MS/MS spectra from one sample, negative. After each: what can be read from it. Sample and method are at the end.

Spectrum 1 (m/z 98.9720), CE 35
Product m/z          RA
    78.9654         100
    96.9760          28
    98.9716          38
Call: Likely inorganic or metal-containing ion. Estimated probability 0.80. It comes off at 10.3 min.

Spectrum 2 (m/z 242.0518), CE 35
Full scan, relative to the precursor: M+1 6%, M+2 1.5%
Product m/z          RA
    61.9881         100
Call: Composition C6H12NO9-; not identified further. Estimated probability 0.98. It comes off at 10.3 min.

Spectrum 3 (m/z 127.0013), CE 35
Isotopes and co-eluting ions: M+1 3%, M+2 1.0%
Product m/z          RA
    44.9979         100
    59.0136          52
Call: Probably not a sample metabolite as such: salt cluster ion, C3H4O4Na-. Estimated probability 0.97. It comes off at 10.4 min.

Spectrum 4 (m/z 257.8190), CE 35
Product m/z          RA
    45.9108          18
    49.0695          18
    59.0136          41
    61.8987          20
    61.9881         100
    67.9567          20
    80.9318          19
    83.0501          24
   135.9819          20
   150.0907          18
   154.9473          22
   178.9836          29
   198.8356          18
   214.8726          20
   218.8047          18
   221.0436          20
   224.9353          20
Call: No formula scored well. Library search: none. It comes off at 10.2 min.

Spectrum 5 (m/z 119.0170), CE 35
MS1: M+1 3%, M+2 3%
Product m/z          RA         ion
    59.0135         100 C2H3O2- (C2H4S lost)
Call: Composition C4H7O2S-; not identified further. This ion alone may not settle the call. Estimated probability 0.92. It comes off at 10.6 min.

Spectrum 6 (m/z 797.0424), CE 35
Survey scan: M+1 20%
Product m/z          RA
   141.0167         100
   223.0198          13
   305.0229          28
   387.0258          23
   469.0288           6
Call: Probably not a sample metabolite as such: salt cluster ion, C20H30O20Na9-. Estimated probability 0.54. It comes off at 10.5 min.

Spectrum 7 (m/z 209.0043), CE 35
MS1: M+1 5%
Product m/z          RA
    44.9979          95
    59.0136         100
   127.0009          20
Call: Probably not a sample metabolite as such: salt cluster ion, C5H7O6Na2-. Estimated probability 0.97. It comes off at 10.4 min.

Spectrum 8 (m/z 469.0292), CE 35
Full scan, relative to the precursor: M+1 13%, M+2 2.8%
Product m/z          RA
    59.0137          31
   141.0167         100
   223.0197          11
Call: Probably not a sample metabolite as such: salt cluster ion, C12H18O12Na5-. Estimated probability 0.92. It comes off at 10.5 min.

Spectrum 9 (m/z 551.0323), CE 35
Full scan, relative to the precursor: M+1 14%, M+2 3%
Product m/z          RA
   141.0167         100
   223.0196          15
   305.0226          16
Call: Probably not a sample metabolite as such: salt cluster ion, C14H21O14Na6-. Estimated probability 0.94. It comes off at 10.5 min.

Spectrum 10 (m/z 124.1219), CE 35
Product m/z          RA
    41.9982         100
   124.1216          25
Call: Likely inorganic or metal-containing ion. This scan alone may not settle the call. Estimated probability 0.75. It comes off at 10.5 min.

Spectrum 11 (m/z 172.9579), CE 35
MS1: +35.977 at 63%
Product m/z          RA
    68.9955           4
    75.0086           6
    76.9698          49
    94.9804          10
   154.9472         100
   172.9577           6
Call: Likely inorganic or metal-containing ion. Estimated probability 0.80. It comes off at 10.3 min.

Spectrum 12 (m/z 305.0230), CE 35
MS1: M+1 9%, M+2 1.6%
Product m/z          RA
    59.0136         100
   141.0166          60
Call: Probably not a sample metabolite as such: salt cluster ion, C8H12O8Na3-. Estimated probability 0.97. It comes off at 10.5 min.

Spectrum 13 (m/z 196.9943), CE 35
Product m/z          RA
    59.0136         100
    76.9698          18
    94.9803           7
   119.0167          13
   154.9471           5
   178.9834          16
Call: Mass differences fit H2O to 178.9834. Candidate ion formulas, none certain: C5H9O4S2-, score 0.63. Top candidate: [M-H]- of C5H10O4S2. Assuming C5H9O4S2-: peaks explained: 178.9834 C5H7O3S2-, 154.9471 C2H3O4S2-, 119.0167 C4H7O2S-, 94.9803 CH3O3S-, 76.9698 CHO2S-, 59.0136 C2H3O2-. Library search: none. It comes off at 10.3 min.

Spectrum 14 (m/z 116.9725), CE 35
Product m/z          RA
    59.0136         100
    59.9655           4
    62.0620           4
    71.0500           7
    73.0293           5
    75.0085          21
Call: No formula scored well. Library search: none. It comes off at 10.5 min.

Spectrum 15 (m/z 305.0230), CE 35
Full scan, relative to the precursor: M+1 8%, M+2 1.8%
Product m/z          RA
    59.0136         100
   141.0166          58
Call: Probably not a sample metabolite as such: salt cluster ion, C8H12O8Na3-. This scan alone may not settle the call. Estimated probability 0.95. It comes off at 10.4 min.

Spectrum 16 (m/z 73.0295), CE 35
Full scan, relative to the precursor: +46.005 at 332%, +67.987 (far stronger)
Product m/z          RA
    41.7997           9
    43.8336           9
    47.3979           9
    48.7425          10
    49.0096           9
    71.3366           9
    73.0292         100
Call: Ion formula probably C3H5O2-. This scan alone may not settle the call. It comes off at 10.5 min.

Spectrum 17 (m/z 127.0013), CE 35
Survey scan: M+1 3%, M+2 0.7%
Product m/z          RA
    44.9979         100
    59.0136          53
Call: Probably not a sample metabolite as such: salt cluster ion, C3H4O4Na-. Estimated probability 0.97. It comes off at 10.6 min.

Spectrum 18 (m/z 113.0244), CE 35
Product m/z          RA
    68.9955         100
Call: Ion C5H5O3-, likely [M-H]- of C5H6O3; structure open. Much of the strong signal is not assigned to this ion. The spectrum may be mixed. It comes off at 10.3 min.

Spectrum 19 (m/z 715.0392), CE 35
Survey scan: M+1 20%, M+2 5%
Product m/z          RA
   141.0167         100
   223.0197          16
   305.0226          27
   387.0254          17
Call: Probably not a sample metabolite as such: salt cluster ion, C18H27O18Na8-. Estimated probability 0.56. It comes off at 10.4 min.

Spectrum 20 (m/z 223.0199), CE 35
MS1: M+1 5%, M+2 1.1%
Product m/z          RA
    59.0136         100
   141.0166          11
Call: Probably not a sample metabolite as such: salt cluster ion, C6H9O6Na2-. Estimated probability 0.97. It comes off at 10.4 min.

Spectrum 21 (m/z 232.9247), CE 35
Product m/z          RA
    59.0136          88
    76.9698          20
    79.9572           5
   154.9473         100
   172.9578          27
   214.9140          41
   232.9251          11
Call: Likely inorganic or metal-containing ion. Estimated probability 0.80. It comes off at 10.3 min.

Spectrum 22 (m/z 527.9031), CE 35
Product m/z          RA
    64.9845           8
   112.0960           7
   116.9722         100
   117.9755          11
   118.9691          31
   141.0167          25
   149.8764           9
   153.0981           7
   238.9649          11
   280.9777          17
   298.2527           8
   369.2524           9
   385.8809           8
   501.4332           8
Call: Likely inorganic or metal-containing ion. Estimated probability 0.65. It comes off at 10.5 min.

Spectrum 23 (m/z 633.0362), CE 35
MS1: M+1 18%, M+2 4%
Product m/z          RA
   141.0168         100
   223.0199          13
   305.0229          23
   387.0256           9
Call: Probably not a sample metabolite as such: salt cluster ion, C16H24O16Na7-. Estimated probability 0.91. It comes off at 10.4 min.

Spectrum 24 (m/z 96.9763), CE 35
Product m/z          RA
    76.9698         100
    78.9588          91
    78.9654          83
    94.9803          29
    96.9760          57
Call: Likely inorganic or metal-containing ion. Estimated probability 0.80. It comes off at 10.4 min.

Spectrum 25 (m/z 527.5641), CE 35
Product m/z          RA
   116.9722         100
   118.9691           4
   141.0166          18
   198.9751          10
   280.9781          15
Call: Likely inorganic or metal-containing ion. Estimated probability 0.65. It comes off at 10.5 min.

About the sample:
Organism or sample type: Homo sapiens
Acquired on: Thermo Orbitrap Fusion Lumos Tribrid
Preparation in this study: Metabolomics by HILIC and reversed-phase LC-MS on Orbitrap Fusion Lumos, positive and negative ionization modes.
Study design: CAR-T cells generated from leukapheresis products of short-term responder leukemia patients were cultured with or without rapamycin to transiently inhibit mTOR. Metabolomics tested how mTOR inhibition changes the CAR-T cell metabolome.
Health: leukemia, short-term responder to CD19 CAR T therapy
Method: HILIC negative mode
Material: CAR-T cells
Treatment: untreated control
Dataset: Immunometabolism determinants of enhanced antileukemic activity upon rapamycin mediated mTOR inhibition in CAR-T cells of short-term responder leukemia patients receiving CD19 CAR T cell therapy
